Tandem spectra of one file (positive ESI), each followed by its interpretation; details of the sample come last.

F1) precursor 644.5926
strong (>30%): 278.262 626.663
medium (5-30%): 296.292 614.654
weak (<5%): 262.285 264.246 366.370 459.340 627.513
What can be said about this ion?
Ion formula C40H79NNaO3+; adduct and structure open. This ion alone may not settle the call. Observed at 1466 s.

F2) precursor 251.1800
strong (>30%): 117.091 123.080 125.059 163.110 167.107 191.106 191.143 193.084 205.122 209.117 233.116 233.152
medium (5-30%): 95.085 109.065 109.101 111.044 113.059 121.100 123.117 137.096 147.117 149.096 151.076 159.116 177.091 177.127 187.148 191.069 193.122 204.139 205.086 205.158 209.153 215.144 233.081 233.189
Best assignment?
Small ions: 159.116 C12H15+, 147.117 C11H15+, 117.091 C6H13O2+, 95.085 C7H11+. Observed at 175 s.

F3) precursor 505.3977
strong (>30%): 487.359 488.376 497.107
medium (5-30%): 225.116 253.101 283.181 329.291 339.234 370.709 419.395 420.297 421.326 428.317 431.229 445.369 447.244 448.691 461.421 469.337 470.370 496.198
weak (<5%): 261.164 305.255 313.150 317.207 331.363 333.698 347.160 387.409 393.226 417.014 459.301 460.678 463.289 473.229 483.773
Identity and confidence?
Ion formula probably C30H53N2O4+. Much of the strong signal is not assigned to this ion. Observed at 1514 s.

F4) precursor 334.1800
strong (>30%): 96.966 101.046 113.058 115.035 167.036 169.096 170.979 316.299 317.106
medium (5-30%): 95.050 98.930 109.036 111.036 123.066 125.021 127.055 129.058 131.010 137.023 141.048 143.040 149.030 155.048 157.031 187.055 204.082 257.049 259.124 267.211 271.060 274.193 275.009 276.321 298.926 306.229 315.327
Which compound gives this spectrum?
Small ions: 123.066 C5H7N4+. Observed at 577 s.

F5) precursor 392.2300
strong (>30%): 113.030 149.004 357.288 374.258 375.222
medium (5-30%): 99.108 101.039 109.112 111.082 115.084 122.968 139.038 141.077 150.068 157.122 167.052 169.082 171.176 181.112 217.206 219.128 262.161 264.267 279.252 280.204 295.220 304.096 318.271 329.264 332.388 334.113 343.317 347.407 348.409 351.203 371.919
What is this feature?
Small ions: 157.122 C9H17O2+, 141.077 C5H9N4O+. Observed at 107 s.

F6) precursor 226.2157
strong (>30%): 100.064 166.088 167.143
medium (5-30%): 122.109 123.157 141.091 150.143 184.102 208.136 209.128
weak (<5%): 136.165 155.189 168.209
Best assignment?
Ion formula probably C14H28NO+. Much of the strong signal is not assigned to this ion. Observed at 1545 s.

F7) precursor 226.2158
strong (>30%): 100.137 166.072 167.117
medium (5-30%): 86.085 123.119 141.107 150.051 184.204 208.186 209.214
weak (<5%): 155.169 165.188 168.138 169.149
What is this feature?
Unknown. Observed at 1977 s.

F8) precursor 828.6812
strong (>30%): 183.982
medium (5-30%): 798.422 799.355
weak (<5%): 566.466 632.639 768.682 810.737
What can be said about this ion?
Ion formula probably C48H95NO7P+. This scan alone may not settle the call. Much of the strong signal is not assigned to this ion. Observed at 1438 s.

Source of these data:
Mass spectrometer: LTQ Velos ETD
Sample: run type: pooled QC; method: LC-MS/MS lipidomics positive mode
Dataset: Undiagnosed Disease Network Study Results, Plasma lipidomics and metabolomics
